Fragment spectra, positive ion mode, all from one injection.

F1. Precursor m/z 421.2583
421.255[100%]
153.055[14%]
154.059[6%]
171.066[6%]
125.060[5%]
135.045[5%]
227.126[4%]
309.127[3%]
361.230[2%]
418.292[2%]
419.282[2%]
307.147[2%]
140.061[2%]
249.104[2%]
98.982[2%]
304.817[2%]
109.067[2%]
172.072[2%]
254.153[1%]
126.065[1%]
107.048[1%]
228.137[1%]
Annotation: Tentative composition C22H38NaO6+. RT = 586 s.
Peak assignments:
  125.060 = C7H9O2+
  135.045 = C8H7O2+
  153.055 = C8H9O3+
  171.066 = C8H11O4+
  421.255 = precursor

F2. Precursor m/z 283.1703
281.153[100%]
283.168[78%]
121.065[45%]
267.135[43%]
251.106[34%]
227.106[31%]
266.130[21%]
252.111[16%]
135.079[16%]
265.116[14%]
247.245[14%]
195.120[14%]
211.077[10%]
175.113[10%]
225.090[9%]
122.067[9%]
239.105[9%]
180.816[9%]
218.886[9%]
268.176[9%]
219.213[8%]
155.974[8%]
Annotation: Tentative composition C19H23O2+. RT = 624 s

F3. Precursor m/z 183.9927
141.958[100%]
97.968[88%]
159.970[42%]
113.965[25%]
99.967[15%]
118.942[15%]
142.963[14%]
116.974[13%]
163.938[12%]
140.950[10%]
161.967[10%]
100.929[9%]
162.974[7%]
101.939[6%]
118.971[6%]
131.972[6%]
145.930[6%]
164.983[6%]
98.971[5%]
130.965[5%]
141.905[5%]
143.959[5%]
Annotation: Likely inorganic or metal-containing ion. RT = 878 s

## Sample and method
Sample origin: Cyanobacteria
Mass spectrometer: maXis
Preparation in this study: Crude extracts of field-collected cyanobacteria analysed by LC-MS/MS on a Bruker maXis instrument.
This injection: material: field-collected marine cyanobacteria crude extract; method: maXis LC-MS/MS
Study: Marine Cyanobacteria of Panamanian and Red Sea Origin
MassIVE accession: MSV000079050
